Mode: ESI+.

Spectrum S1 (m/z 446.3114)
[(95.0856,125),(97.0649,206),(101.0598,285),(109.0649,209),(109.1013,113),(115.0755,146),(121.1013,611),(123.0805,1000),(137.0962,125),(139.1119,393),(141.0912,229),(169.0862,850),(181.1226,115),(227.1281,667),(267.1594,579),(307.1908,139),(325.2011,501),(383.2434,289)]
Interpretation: Fragments with one fitting formula: 169.0862 C9H13O3+, 141.0912 C8H13O2+, 139.1119 C9H15O+, 115.0755 C6H11O2+, 109.1013 C8H13+, 109.0649 C7H9O+, 101.0598 C5H9O2+, 97.0649 C6H9O+, 95.0856 C7H11+. Candidate ion formulas, none certain: C23H44NO7+ (score 0.43, explains 83%). It comes off at 7.5 min.

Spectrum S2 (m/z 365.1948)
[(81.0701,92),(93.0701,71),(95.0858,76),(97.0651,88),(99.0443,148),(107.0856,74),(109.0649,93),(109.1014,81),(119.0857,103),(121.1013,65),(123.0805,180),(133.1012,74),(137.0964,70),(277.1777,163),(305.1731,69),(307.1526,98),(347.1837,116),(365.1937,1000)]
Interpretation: C18H30NaO6+; most likely C18H30O6 as [M+Na]+. No structure assigned. This ion alone may not settle the call. (p = 0.85). It comes off at 7.4 min.
Peak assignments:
- 365.1937 C18H30NaO6+ (precursor)
- 347.1837 C18H28NaO5+ (H2O lost)
- 307.1526 C15H24NaO5+ (C3H6O lost)
- 305.1731 C16H26NaO4+ (C2H4O2 lost)
- 277.1777 C15H26NaO3+ (C3H4O3 lost)
- 119.0857 C9H11+
- 109.1014 C8H13+
- 109.0649 C7H9O+
- 107.0856 C8H11+
- 99.0443 C5H7O2+
- 97.0651 C6H9O+
- 95.0858 C7H11+
- 93.0701 C7H9+
- 81.0701 C6H9+

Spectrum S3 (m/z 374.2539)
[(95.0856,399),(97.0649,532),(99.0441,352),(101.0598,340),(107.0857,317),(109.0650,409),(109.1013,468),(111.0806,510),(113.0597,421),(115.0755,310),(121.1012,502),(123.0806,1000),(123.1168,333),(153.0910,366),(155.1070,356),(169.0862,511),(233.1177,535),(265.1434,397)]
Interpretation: C19H36NO6+; most likely C19H32O6 as [M+NH4]+. No structure assigned. (p = 0.90). It comes off at 7.4 min.
Peak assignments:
- 169.0862 C9H13O3+
- 155.1070 C9H15O2+
- 153.0910 C9H13O2+
- 123.1168 C9H15+
- 115.0755 C6H11O2+
- 113.0597 C6H9O2+
- 111.0806 C7H11O+
- 109.1013 C8H13+
- 109.0650 C7H9O+
- 107.0857 C8H11+
- 101.0598 C5H9O2+
- 99.0441 C5H7O2+
- 97.0649 C6H9O+
- 95.0856 C7H11+

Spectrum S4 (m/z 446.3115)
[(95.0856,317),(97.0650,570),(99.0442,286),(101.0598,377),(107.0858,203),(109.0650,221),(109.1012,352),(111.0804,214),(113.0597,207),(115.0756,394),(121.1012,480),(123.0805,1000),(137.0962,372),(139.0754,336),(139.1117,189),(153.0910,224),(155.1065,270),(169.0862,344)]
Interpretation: Candidate ion formulas, none certain: C23H44NO7+ (score 0.87, explains 100%). Under C23H44NO7+: main product ions: 169.0862 C9H13O3+, 155.1065 C9H15O2+, 153.0910 C9H13O2+, 139.1117 C9H15O+, 139.0754 C8H11O2+, 115.0756 C6H11O2+, 113.0597 C6H9O2+, 111.0804 C7H11O+, 109.1012 C8H13+, 109.0650 C7H9O+, 107.0858 C8H11+, 101.0598 C5H9O2+, 99.0442 C5H7O2+, 97.0650 C6H9O+, 95.0856 C7H11+. It comes off at 7.4 min.

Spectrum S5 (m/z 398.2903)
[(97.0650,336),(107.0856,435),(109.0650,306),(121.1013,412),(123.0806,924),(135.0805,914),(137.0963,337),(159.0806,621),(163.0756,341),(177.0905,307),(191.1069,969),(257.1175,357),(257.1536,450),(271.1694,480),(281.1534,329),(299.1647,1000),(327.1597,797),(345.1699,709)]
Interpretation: Ion formula probably C22H40NO5+. (p = 0.54). It comes off at 7.4 min.
Peak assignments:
- 191.1069 C12H15O2+
- 177.0905 C11H13O2+
- 163.0756 C10H11O2+
- 159.0806 C11H11O+
- 135.0805 C9H11O+
- 109.0650 C7H9O+
- 107.0856 C8H11+
- 97.0650 C6H9O+

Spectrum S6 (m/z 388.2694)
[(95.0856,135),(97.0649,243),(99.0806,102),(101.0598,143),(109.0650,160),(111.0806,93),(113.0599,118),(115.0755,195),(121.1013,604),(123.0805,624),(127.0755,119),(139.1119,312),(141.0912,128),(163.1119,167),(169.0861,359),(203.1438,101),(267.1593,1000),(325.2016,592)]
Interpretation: C20H38NO6+; most likely C20H34O6 as [M+NH4]+. No structure assigned. This scan alone may not settle the call. (p = 0.80). It comes off at 7.4 min.
Peak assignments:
- 325.2016 C18H29O5+ (C2H9NO lost)
- 203.1438 C14H19O+
- 169.0861 C9H13O3+
- 163.1119 C11H15O+
- 141.0912 C8H13O2+
- 139.1119 C9H15O+
- 127.0755 C7H11O2+
- 115.0755 C6H11O2+
- 113.0599 C6H9O2+
- 111.0806 C7H11O+
- 109.0650 C7H9O+
- 101.0598 C5H9O2+
- 99.0806 C6H11O+
- 97.0649 C6H9O+
- 95.0856 C7H11+

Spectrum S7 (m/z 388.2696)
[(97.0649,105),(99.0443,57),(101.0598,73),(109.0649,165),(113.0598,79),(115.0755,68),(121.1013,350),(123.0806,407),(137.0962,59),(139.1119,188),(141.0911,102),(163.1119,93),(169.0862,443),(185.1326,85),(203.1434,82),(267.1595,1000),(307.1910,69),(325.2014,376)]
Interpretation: C20H38NO6+; most likely C20H34O6 as [M+NH4]+. No structure assigned. This scan alone may not settle the call. (p = 0.82). It comes off at 7.2 min.
Peak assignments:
- 325.2014 C18H29O5+ (C2H9NO lost)
- 307.1910 C18H27O4+ (C2H11NO2 lost)
- 203.1434 C14H19O+
- 185.1326 C14H17+
- 169.0862 C9H13O3+
- 163.1119 C11H15O+
- 141.0911 C8H13O2+
- 139.1119 C9H15O+
- 115.0755 C6H11O2+
- 113.0598 C6H9O2+
- 109.0649 C7H9O+
- 101.0598 C5H9O2+
- 99.0443 C5H7O2+
- 97.0649 C6H9O+

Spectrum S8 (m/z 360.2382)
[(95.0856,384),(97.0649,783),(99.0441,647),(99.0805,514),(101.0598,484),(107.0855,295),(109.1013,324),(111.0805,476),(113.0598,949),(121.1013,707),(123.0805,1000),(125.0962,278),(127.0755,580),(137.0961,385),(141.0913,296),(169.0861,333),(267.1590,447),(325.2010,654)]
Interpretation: C18H34NO6+; most likely C18H30O6 as [M+NH4]+. No structure assigned. (p = 0.88). It comes off at 7.2 min.
Peak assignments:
- 325.2010 C18H29O5+ (H2O + NH3 lost)
- 267.1590 C15H23O4+ (C3H11NO2 lost)
- 169.0861 C9H13O3+
- 141.0913 C8H13O2+
- 127.0755 C7H11O2+
- 125.0962 C8H13O+
- 113.0598 C6H9O2+
- 111.0805 C7H11O+
- 109.1013 C8H13+
- 107.0855 C8H11+
- 101.0598 C5H9O2+
- 99.0805 C6H11O+
- 99.0441 C5H7O2+
- 97.0649 C6H9O+
- 95.0856 C7H11+

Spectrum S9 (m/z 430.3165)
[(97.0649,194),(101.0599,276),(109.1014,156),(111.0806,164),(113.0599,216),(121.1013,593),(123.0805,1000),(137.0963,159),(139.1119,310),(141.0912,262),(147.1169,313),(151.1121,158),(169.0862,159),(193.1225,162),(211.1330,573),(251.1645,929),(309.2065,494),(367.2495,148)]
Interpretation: Ion formula probably C23H44NO6+. The call may need more than this one scan. (p = 0.61). It comes off at 7.5 min.
Peak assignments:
- 211.1330 C12H19O3+
- 193.1225 C12H17O2+
- 169.0862 C9H13O3+
- 151.1121 C10H15O+
- 147.1169 C11H15+
- 141.0912 C8H13O2+
- 139.1119 C9H15O+
- 113.0599 C6H9O2+
- 111.0806 C7H11O+
- 109.1014 C8H13+
- 101.0599 C5H9O2+
- 97.0649 C6H9O+

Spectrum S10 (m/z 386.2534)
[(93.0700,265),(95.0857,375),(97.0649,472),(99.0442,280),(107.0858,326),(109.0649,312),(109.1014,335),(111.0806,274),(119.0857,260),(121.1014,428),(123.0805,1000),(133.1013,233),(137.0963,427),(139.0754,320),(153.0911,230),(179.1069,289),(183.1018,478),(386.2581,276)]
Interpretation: C20H36NO6+; most likely C20H32O6 as [M+NH4]+. No structure assigned. (p = 0.82). It comes off at 7.1 min.
Peak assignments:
- 386.2581 C20H36NO6+ (precursor)
- 183.1018 C10H15O3+
- 179.1069 C11H15O2+
- 153.0911 C9H13O2+
- 139.0754 C8H11O2+
- 119.0857 C9H11+
- 111.0806 C7H11O+
- 109.1014 C8H13+
- 109.0649 C7H9O+
- 107.0858 C8H11+
- 99.0442 C5H7O2+
- 97.0649 C6H9O+
- 95.0857 C7H11+
- 93.0700 C7H9+

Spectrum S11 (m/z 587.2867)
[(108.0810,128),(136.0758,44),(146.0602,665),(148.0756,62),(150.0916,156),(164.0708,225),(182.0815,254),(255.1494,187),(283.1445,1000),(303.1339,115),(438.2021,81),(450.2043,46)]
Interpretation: C33H39N4O6+; most likely C33H38N4O6 as [M+H]+. No structure assigned. Likely class: Tetrapyrroles and derivatives. (p = 0.86). It comes off at 7.2 min.
Peak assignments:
- 438.2021 C24H28N3O5+
- 303.1339 C16H19N2O4+
- 283.1445 C17H19N2O2+
- 255.1494 C16H19N2O+
- 182.0815 C9H12NO3+
- 164.0708 C9H10NO2+
- 150.0916 C9H12NO+
- 148.0756 C9H10NO+
- 146.0602 C9H8NO+
- 136.0758 C8H10NO+
- 108.0810 C7H10N+
Possible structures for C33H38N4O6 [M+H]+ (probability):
- C=CC1=C(C)C(Cc2[nH]c(C3CC(=O)c4c3[nH]c(Cc3[nH]c(C=O)c(C)c3CCO)c4C)c(CCC(=O)O)c2C)NC1=O 12%
- other 88%

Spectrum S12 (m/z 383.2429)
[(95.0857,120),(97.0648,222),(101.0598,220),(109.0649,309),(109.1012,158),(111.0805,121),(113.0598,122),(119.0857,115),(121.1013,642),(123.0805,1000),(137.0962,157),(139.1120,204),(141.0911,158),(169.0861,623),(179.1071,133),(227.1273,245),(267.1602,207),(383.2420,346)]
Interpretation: C21H35O6+; most likely C21H34O6 as [M+H]+. No structure assigned. (p = 0.85). It comes off at 7.4 min.
Peak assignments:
- 383.2420 C21H35O6+ (precursor)
- 267.1602 C15H23O4+
- 227.1273 C12H19O4+
- 179.1071 C11H15O2+
- 169.0861 C9H13O3+
- 141.0911 C8H13O2+
- 139.1120 C9H15O+
- 119.0857 C9H11+
- 113.0598 C6H9O2+
- 111.0805 C7H11O+
- 109.1012 C8H13+
- 109.0649 C7H9O+
- 101.0598 C5H9O2+
- 97.0648 C6H9O+
- 95.0857 C7H11+

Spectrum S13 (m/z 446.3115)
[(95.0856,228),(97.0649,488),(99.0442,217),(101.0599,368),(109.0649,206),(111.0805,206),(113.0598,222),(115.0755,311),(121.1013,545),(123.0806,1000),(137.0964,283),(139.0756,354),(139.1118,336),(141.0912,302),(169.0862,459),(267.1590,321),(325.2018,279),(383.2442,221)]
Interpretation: Candidate ion formulas, none certain: C23H44NO7+ (score 0.79, explains 90%). Under C23H44NO7+: fragments: 383.2442 C21H35O6+, 169.0862 C9H13O3+, 141.0912 C8H13O2+, 139.1118 C9H15O+, 139.0756 C8H11O2+, 115.0755 C6H11O2+, 113.0598 C6H9O2+, 111.0805 C7H11O+, 109.0649 C7H9O+, 101.0599 C5H9O2+, 99.0442 C5H7O2+, 97.0649 C6H9O+, 95.0856 C7H11+. It comes off at 7.3 min.

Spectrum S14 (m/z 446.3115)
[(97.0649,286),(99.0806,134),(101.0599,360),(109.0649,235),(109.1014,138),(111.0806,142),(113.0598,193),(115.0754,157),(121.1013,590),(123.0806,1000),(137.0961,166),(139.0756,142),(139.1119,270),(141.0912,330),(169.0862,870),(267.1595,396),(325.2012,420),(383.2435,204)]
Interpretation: Candidate ion formulas, none certain: C23H44NO7+ (score 0.55, explains 88%). Under C23H44NO7+: main product ions: 383.2435 C21H35O6+, 169.0862 C9H13O3+, 141.0912 C8H13O2+, 139.1119 C9H15O+, 139.0756 C8H11O2+, 115.0754 C6H11O2+, 113.0598 C6H9O2+, 111.0806 C7H11O+, 109.1014 C8H13+, 109.0649 C7H9O+, 101.0599 C5H9O2+, 99.0806 C6H11O+, 97.0649 C6H9O+. It comes off at 7.2 min.

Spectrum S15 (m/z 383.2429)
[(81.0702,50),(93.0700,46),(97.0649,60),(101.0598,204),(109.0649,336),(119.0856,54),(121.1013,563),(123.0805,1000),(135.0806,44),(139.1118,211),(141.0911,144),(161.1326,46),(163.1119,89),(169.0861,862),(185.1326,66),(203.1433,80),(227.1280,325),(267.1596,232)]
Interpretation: C21H35O6+; most likely C21H34O6 as [M+H]+. No structure assigned. (p = 0.85). It comes off at 7.5 min.
Peak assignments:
- 267.1596 C15H23O4+
- 227.1280 C12H19O4+
- 203.1433 C14H19O+
- 185.1326 C14H17+
- 169.0861 C9H13O3+
- 163.1119 C11H15O+
- 161.1326 C12H17+
- 141.0911 C8H13O2+
- 139.1118 C9H15O+
- 135.0806 C9H11O+
- 119.0856 C9H11+
- 109.0649 C7H9O+
- 101.0598 C5H9O2+
- 97.0649 C6H9O+
- 93.0700 C7H9+
- 81.0702 C6H9+

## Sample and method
Sample origin: Pseudo-nitzschia cuspidata
Instrument: Q Exactive
Run details: method: Q Exactive; treatment: jasmonic acid
Title: 220420 PcuspJA EnvMetabOrbi
Keywords: Ocean
